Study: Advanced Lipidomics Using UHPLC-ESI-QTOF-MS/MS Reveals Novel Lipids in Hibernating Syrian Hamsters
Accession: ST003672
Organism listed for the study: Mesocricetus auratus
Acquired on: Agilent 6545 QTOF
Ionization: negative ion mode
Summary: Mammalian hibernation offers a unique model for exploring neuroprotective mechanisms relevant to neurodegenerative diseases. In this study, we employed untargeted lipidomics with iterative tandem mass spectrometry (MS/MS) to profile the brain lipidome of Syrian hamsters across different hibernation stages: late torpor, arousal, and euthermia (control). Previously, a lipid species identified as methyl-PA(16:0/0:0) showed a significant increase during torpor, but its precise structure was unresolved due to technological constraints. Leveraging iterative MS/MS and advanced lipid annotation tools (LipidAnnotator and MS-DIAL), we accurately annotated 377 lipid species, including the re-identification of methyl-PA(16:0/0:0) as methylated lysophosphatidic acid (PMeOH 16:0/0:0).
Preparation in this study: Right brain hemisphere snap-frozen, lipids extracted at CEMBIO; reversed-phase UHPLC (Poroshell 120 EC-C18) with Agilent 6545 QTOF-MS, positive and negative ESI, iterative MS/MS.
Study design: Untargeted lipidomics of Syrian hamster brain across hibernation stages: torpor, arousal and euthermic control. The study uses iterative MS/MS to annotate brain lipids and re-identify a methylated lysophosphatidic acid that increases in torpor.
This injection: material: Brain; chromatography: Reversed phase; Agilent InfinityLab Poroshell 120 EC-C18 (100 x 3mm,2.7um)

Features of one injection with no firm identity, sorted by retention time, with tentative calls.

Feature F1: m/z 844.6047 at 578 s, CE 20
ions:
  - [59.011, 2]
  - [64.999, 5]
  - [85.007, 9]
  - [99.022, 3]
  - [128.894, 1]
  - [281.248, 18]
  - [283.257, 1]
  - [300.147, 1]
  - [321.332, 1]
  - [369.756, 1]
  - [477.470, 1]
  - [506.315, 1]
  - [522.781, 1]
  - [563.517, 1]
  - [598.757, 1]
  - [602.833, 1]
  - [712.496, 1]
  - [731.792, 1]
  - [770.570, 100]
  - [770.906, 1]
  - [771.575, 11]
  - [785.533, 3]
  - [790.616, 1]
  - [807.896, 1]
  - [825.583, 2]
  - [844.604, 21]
Probably PC 36:2, C44H84NO8P, as [M+CH3COO]-.
Annotated peaks: 844.604 precursor | 770.570 C43H81NO8P- (loss of C3H6O2) | 281.248 C18H33O2- | 85.007 H6O3P-

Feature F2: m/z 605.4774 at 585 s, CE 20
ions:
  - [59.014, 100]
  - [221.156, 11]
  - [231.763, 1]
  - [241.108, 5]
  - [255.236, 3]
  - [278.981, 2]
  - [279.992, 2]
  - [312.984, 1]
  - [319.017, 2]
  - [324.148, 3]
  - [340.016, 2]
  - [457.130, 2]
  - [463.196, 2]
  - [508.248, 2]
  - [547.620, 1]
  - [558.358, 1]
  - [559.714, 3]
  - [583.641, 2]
Best ion formula, uncertain: C37H65O6-.
Annotated peaks: 241.108 C12H17O5- | 59.014 C2H3O2-

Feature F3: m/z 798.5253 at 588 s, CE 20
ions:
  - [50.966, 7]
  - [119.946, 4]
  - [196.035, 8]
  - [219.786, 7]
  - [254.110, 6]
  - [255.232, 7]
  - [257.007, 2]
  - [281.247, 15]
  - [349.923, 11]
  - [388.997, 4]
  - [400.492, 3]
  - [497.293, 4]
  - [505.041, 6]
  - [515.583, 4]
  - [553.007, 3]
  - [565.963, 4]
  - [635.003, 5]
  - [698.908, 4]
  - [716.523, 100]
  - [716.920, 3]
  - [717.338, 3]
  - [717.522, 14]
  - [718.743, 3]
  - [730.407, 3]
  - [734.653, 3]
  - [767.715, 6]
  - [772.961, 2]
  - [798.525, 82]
Probably PE 38:4;O2, C43H78NO10P, as [M-H]-.
Annotated peaks: 798.525 precursor | 716.523 C39H75NO8P- (loss of C4H2O2) | 281.247 C18H33O2- | 255.232 C16H31O2-

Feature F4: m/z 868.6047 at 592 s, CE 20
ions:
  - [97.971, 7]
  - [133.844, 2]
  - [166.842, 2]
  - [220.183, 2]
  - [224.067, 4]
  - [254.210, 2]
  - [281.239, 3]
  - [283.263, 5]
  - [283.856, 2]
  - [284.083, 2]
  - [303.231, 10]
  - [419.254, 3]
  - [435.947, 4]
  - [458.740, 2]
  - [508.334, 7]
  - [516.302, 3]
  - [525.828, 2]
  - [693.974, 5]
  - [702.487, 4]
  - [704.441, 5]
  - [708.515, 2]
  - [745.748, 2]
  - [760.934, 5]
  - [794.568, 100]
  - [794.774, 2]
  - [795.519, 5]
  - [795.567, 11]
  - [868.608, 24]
Probably PC 38:4, C46H84NO8P, as [M+CH3COO]-.
Annotated peaks: 868.608 precursor | 795.519 C44H76O10P- (loss of C4H11N) | 794.568 C45H81NO8P- (loss of C3H6O2) | 303.231 C20H31O2- | 283.263 C18H35O2-

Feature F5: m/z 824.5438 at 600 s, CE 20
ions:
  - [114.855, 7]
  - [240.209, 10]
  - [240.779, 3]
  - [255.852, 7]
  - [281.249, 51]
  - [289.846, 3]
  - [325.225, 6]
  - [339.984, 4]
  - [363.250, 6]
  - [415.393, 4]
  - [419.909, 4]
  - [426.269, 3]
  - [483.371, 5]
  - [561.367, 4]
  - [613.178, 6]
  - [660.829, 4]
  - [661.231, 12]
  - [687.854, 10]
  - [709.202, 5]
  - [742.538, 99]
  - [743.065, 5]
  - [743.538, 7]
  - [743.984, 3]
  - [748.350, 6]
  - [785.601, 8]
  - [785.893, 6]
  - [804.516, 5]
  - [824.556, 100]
Best ion formula, uncertain: C45H79NO10P-. Class: Glycerophospholipids.
Annotated peaks: 742.538 C41H77NO8P- (loss of C4H2O2) | 281.249 C18H33O2-

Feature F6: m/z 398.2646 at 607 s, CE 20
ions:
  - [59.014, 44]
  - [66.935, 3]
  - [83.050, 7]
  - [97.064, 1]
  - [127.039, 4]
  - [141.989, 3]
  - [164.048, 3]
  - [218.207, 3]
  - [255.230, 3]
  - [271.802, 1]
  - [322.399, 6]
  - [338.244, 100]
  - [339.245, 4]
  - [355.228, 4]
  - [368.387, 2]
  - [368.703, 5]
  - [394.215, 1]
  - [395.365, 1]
Best ion formula, uncertain: C20H36N3O5-.
Annotated peaks: 338.244 C18H32N3O3- (loss of C2H4O2) | 83.050 C5H7O- | 59.014 C2H3O2-

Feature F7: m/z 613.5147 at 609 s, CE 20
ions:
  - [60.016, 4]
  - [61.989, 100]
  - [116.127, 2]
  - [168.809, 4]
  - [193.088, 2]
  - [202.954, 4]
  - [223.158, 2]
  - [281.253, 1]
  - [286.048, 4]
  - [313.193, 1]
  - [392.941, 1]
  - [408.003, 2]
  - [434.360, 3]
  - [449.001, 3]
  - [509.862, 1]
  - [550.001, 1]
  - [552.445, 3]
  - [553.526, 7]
Tentative formulas, best first: C35H69N2O6-, score 0.20. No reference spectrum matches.

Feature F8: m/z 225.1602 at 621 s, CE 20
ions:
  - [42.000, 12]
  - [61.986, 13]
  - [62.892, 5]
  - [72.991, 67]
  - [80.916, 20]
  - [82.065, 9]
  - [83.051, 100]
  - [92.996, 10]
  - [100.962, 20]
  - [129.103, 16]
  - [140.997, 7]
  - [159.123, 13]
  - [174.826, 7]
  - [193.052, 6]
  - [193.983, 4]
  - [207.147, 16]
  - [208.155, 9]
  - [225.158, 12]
Best ion formula, uncertain: C12H21N2O2-.

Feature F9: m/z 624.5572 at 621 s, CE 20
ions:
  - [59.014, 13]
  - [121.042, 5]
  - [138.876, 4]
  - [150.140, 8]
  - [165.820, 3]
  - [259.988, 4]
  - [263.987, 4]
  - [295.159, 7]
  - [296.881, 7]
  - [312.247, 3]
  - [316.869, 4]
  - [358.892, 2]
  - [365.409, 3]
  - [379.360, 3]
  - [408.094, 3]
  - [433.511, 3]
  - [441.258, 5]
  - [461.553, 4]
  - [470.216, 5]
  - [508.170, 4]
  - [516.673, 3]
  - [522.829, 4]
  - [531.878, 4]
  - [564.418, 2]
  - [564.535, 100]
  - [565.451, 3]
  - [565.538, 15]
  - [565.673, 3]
Probably Cer 36:1;O2, C36H71NO3, as [M+CH3COO]-.
Annotated peaks: 564.535 C36H70NO3- (loss of C2H4O2) | 59.014 C2H3O2-

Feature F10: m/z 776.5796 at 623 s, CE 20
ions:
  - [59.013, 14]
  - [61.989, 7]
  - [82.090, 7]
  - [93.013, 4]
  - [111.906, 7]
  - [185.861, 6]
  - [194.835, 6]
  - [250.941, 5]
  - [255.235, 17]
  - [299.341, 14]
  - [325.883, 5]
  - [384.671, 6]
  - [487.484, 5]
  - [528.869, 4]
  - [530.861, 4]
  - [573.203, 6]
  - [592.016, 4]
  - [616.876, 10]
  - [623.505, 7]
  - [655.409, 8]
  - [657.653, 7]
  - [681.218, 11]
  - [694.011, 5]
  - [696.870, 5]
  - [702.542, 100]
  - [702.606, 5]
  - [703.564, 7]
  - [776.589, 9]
A weak lead: PE O-36:1, C41H82NO7P, [M+HCOO]-.
Annotated peaks: 703.564 C40H80O7P- (loss of C2H3NO2) | 702.542 C39H77NO7P- (loss of C3H6O2) | 623.505 C41H67O4- (loss of CH16NO5P) | 59.013 C2H3O2-

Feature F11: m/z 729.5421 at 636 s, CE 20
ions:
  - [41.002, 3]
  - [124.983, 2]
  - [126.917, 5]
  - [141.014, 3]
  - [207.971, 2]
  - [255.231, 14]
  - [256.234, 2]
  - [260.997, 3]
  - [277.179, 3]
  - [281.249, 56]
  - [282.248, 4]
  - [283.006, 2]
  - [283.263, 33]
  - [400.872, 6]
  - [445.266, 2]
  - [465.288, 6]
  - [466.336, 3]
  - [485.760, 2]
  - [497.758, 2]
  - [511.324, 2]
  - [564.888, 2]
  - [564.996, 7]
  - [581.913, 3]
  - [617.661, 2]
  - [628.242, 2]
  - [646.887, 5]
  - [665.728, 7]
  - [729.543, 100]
Tentatively CCCCCCCCC=CCCCCCCCC(=O)OC(COC(=O)CCCCCCCCCCCCCCCCC)COP(=O)(O)OCC or a related isomer (C41H79O8P, [M-H]-). Class: Glycerophospholipids.
Annotated peaks: 729.543 precursor | 283.263 C18H35O2- | 281.249 C18H33O2- | 277.179 C17H25O3- | 41.002 C2HO-
Possible structures for C41H79O8P [M-H]- (probability): 0.14 CCCCCCCCC=CCCCCCCCC(=O)OC(COC(=O)CCCCCCCCCCCCCCC)COP(=O)(O)OCCCC | 0.13 CCCCCCCCC=CCCCCCCCC(=O)OC(COC(=O)CCCCCCCCCCCCCCCCC)COP(=O)(O)OCC | 0.73 not listed

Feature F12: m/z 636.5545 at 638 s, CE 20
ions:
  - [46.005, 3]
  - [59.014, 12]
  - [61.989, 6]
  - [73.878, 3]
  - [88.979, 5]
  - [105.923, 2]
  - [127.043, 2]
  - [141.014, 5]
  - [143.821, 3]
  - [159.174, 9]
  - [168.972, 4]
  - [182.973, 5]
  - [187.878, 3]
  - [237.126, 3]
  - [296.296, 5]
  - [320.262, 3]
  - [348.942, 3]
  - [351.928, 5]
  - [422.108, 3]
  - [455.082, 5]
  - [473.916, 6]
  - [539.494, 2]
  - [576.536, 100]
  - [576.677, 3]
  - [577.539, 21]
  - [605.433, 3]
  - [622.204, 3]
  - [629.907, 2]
Best ion formula, uncertain: C39H74NO5-.
Annotated peaks: 576.536 C37H70NO3- (loss of C2H4O2) | 296.296 C19H38NO- | 59.014 C2H3O2-

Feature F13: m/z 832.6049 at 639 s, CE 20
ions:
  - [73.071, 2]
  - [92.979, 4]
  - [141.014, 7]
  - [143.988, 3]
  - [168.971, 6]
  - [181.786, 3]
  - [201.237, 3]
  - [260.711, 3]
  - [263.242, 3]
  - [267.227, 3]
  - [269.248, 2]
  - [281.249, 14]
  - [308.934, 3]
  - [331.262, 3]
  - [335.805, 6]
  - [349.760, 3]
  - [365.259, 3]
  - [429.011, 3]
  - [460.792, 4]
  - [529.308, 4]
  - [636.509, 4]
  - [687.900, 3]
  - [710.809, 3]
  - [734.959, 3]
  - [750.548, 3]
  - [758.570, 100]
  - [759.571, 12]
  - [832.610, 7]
A weak lead: PC 36:1, C44H86NO8P, [M+HCOO]-.
Annotated peaks: 832.610 precursor | 758.570 C42H81NO8P- (loss of C3H6O2) | 281.249 C18H33O2-

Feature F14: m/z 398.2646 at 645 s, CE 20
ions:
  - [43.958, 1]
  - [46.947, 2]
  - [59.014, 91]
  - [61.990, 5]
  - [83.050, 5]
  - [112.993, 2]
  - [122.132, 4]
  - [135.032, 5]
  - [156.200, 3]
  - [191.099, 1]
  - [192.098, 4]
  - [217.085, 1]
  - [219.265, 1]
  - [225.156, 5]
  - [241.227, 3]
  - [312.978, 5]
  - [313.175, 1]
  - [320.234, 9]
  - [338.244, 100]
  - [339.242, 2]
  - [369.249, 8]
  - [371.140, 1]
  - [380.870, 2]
Best ion formula, uncertain: C20H36N3O5-.
Annotated peaks: 338.244 C18H32N3O3- (loss of C2H4O2) | 320.234 C18H30N3O2- (loss of C2H6O3) | 83.050 C5H7O- | 59.014 C2H3O2-

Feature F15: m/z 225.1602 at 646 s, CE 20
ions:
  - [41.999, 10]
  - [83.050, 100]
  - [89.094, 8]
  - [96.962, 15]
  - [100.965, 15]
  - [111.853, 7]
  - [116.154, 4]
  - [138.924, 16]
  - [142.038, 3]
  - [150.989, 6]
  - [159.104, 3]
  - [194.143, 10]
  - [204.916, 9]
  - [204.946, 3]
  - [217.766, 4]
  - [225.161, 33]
Best ion formula, uncertain: C12H21N2O2-.
Annotated peaks: 225.161 precursor | 194.143 C11H18N2O-• | 83.050 C5H7O- (loss of C7H14N2O) | 41.999 CNO- (loss of C11H21NO)

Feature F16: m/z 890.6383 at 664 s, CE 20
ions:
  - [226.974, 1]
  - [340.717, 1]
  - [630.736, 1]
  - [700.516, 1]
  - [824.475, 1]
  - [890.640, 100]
Best ion formula, uncertain: C48H92NO11S-. A better scan would help confirm this.

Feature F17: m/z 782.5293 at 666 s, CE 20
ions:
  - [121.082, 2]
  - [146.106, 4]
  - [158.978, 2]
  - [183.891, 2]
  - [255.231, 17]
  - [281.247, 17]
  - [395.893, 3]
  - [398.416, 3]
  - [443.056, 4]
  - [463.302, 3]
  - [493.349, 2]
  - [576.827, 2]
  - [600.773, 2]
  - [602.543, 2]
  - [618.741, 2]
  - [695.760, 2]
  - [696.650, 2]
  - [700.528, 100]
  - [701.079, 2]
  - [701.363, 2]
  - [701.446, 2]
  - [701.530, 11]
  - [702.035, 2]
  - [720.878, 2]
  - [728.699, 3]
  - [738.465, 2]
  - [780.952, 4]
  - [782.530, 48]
No confident formula. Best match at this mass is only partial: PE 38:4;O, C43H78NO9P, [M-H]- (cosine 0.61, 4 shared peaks).

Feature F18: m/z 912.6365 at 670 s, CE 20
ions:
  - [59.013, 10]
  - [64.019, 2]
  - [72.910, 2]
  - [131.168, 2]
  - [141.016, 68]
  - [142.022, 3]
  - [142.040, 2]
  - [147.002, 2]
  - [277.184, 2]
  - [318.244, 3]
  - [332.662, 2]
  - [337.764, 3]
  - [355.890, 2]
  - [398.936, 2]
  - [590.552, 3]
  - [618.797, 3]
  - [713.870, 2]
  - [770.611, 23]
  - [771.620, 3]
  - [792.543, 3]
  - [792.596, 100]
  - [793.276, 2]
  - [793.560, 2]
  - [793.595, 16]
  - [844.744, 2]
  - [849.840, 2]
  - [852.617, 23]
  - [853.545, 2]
Losses from the precursor: C2H4O2 to 852.617. By mass alone: 59.013 C2H3O2-. No confident formula. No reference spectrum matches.

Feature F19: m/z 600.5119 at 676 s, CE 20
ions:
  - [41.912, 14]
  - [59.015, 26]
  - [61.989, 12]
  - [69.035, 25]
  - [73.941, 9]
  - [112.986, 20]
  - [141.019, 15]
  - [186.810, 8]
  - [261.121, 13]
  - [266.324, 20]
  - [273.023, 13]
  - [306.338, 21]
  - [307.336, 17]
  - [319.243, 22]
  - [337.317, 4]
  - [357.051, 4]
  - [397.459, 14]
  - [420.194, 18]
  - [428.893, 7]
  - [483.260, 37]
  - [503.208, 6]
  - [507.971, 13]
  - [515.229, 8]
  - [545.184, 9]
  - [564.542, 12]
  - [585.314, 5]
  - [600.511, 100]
Ion formula C36H71ClNO3-; adduct and structure open. This ion alone may not settle the call.
